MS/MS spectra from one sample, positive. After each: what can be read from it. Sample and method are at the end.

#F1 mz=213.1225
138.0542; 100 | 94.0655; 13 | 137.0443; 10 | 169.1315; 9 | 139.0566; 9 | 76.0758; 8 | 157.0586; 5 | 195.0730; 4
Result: Ion formula probably C10H17N2O3+. A better scan would help confirm this. (p = 0.66). RT = 0.3 min.
Peak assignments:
  138.0542: C7H8NO2+
  94.0655: C6H8N+
  76.0758: C3H10NO+
Chance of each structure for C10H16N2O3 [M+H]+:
  Pro-Pro, O=C(O)C1CCCN1C(=O)C1CCCN1 (0.37)
  not listed (0.63)

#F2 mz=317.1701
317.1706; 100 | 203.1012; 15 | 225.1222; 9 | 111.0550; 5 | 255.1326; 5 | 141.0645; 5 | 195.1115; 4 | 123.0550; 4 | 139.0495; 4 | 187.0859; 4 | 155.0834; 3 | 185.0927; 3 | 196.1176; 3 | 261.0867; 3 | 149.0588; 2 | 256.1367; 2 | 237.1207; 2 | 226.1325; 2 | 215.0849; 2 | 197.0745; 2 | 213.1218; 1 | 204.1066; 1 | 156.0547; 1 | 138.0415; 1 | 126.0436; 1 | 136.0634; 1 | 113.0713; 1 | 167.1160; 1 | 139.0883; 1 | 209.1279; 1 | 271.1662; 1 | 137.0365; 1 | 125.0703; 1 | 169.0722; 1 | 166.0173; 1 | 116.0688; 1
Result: Ranked ion formulas (unconfirmed): C14H25N2O6+ (72% of fragment height). Low-mass fragments fit 156.0547 C9H6N3+, 139.0495 C6H7N2O2+, 113.0713 C5H9N2O+, 111.0550 C5H7N2O+. RT = 0.5 min

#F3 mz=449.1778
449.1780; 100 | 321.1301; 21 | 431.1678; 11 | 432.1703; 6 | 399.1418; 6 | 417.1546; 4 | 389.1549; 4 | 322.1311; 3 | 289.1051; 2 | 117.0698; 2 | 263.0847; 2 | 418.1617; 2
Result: Ion formula probably C21H30NaO9+. (p = 0.76). RT = 3.3 min.
Peak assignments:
  449.1780: C21H30NaO9+ precursor
  431.1678: C21H28NaO8+
  389.1549: C19H26NaO7+
  321.1301: C15H22NaO6+
  117.0698: C9H9+

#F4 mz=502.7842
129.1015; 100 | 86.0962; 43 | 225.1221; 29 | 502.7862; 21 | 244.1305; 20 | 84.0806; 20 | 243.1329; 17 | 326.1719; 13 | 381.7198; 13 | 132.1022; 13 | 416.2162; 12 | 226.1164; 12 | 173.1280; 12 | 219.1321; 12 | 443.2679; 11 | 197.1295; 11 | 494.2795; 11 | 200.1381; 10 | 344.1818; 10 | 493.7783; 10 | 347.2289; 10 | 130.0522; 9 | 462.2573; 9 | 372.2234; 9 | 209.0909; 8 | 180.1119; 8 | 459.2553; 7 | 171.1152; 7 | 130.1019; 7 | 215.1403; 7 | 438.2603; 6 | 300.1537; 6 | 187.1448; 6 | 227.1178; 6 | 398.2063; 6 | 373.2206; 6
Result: Low-mass fragments fit 132.1022 C6H14NO2+, 86.0962 C5H12N+, 84.0806 C5H10N+. Often a marker: 86.0962 (leucine or isoleucine immonium), 84.0806 (lysine or pipecolate immonium); isomers are possible. RT = 3.4 min

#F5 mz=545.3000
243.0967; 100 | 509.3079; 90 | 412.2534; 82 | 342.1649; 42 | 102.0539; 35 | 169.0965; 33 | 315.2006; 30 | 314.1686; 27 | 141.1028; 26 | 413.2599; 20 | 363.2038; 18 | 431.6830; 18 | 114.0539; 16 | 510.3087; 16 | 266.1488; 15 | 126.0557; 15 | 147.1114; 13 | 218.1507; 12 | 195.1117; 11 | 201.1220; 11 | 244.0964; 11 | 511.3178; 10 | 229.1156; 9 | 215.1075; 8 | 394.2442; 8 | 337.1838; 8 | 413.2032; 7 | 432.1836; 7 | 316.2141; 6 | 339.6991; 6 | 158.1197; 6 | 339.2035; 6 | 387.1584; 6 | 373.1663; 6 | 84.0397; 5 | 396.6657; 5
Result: Low-mass fragments fit 147.1114 C6H15N2O2+, 114.0539 C5H8NO2+, 102.0539 C4H8NO2+. RT = 3.4 min

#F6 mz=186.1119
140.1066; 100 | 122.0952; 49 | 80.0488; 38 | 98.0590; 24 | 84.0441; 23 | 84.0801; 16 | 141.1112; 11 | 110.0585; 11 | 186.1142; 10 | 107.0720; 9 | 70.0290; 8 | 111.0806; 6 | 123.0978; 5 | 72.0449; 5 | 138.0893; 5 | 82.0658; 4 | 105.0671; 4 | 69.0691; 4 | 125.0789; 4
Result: Ion C9H16NO3+, likely [M+H]+ of C9H15NO3; structure open. Likely class: Carboxylic acids and derivatives. (p = 0.84). RT = 3.4 min.
Peak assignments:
  140.1066: C8H14NO+
  122.0952: C8H12N+
  111.0806: C7H11O+
  98.0590: C5H8NO+
  84.0801: C5H10N+
  84.0441: C4H6NO+
  82.0658: C5H8N+
  80.0488: C5H6N+
  72.0449: C3H6NO+
  70.0290: C3H4NO+
  69.0691: C5H9+

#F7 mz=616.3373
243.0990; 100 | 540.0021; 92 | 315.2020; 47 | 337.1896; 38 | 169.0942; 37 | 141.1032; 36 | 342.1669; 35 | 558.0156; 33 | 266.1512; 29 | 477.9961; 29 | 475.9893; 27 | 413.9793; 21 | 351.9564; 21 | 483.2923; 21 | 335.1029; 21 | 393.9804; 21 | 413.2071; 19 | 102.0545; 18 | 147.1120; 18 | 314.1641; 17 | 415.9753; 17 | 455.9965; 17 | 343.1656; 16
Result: Low-mass fragments fit 147.1120 C6H15N2O2+, 102.0545 C4H8NO2+. RT = 3.4 min

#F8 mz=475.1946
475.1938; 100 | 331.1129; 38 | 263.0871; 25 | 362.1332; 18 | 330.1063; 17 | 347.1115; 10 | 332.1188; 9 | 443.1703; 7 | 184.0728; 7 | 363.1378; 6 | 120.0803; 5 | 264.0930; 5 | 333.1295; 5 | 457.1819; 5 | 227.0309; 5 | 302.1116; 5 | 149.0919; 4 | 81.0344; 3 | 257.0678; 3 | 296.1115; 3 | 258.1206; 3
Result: Mass differences fit H2O to 457.1819. Low-mass fragments fit 120.0803 C8H10N+. RT = 3.8 min

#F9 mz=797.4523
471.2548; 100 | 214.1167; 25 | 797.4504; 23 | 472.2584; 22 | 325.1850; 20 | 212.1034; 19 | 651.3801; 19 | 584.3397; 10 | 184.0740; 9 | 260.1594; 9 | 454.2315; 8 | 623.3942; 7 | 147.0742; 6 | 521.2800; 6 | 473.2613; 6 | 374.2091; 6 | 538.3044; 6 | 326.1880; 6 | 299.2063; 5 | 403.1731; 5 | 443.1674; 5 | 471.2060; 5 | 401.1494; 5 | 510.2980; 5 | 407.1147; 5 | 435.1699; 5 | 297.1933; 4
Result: Ion formula probably C35H61N10O11+. (p = 0.75). RT = 3.9 min.
Peak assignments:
  797.4504: C35H61N10O11+ precursor
  538.3044: C22H44N5O10+
  454.2315: C25H32N3O5+
  299.2063: C14H27N4O3+

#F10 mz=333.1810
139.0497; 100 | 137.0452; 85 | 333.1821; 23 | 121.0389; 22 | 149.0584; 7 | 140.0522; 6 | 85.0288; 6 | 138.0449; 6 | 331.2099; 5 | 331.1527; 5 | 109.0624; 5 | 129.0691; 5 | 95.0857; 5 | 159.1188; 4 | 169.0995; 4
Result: Low-mass fragments fit 139.0497 C6H7N2O2+, 129.0691 C10H9+, 85.0288 C4H5O2+. RT = 4.3 min

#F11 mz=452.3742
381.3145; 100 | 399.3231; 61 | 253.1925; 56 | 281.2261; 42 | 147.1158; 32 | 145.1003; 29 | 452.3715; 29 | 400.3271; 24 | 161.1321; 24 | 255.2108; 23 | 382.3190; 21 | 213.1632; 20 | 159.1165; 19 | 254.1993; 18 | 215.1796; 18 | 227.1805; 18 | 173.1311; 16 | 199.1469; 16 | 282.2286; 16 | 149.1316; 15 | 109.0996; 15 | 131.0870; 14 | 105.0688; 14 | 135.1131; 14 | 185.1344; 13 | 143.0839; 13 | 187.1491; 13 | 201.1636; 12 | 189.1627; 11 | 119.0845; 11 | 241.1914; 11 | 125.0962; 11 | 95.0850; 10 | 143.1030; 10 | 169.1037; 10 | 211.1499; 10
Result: Ion C27H50NO4+, likely [M+NH4]+ of C27H46O4; structure open. (p = 0.93). RT = 4.5 min.
Peak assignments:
  452.3715: C27H50NO4+ precursor
  399.3231: C27H43O2+
  381.3145: C27H41O+
  215.1796: C16H23+
  213.1632: C16H21+
  201.1636: C15H21+
  199.1469: C15H19+
  189.1627: C14H21+
  173.1311: C13H17+
  161.1321: C12H17+
  159.1165: C12H15+
  149.1316: C11H17+
  147.1158: C11H15+
  145.1003: C11H13+
  125.0962: C8H13O+
  119.0845: C9H11+
  105.0688: C8H9+
  95.0850: C7H11+
Chance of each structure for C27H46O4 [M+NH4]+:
  3alpha,7alpha,12alpha-trihydroxy-5beta-cholestan-26-al, CC(C=O)CCCC(C)C1CCC2C3C(O)CC4CC(O)CCC4(C)C3CC(O)C12C (0.12)
  5-Cholestene-3beta,7alpha,12alpha,25-tetrol, CC(CCCC(C)(C)O)C1CCC2C3C(O)C=C4CC(O)CCC4(C)C3CC(O)C12C (0.04)
  CC(CCC(O)C(C)(C)O)C1CCC2C3C(O)CC4CC(=O)CCC4(C)C3CCC12C (0.03)
  not listed (0.81)

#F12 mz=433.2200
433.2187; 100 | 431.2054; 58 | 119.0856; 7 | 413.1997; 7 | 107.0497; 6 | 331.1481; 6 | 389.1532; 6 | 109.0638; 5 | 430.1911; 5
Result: Low-mass fragments fit 119.0856 C9H11+, 107.0497 C7H7O+. RT = 4.6 min

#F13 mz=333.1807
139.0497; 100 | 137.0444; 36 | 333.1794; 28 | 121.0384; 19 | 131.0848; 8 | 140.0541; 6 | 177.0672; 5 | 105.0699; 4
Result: Low-mass fragments fit 139.0497 C6H7N2O2+, 131.0848 C10H11+. RT = 4.7 min

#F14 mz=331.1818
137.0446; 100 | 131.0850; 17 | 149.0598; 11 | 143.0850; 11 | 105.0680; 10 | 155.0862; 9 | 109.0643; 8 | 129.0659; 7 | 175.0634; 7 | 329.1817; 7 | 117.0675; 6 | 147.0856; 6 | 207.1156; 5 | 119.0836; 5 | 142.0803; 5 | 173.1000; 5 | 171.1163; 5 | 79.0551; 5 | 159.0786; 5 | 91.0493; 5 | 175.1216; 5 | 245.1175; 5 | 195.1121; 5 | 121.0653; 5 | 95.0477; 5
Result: Low-mass fragments fit 171.1163 C13H15+, 143.0850 C11H11+, 131.0850 C10H11+. RT = 4.8 min

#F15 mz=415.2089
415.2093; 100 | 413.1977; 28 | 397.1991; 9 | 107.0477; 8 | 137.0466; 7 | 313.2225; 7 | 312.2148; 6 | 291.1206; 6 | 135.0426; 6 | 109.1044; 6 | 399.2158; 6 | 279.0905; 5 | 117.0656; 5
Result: Ion formula probably C22H32NaO6+. A better scan would help confirm this. RT = 5.1 min

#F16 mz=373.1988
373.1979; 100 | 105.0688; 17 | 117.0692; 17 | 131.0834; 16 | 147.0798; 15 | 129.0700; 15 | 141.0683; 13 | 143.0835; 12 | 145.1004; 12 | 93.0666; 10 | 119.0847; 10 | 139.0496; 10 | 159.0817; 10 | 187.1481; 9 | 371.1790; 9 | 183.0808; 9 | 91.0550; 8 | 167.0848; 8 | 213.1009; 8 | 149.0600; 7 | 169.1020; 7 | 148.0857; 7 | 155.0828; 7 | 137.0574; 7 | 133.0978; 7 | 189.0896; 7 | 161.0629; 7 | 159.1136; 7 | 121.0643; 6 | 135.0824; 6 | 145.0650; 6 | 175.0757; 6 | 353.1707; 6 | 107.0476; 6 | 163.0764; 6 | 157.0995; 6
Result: Ion C20H30NaO5+, likely [M+Na]+ of C20H30O5; structure open. (p = 0.73). RT = 5.4 min.
Peak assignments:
  373.1979: C20H30NaO5+ precursor
  189.0896: C12H13O2+
  187.1481: C14H19+
  183.0808: C13H11O+
  175.0757: C11H11O2+
  167.0848: C13H11+
  149.0600: C9H9O2+
  147.0798: C10H11O+
  145.1004: C11H13+
  145.0650: C10H9O+
  137.0574: C6H10NaO2+
  129.0700: C10H9+
  121.0643: C8H9O+
  119.0847: C9H11+
  117.0692: C9H9+
  105.0688: C8H9+

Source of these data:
Source given for the study: food metagenome
Instrument: maXis
Extract: ethanol-water
Material: food
Method: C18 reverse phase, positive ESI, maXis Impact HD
Dataset: GFOP - Food - Plate1-26;28
Repository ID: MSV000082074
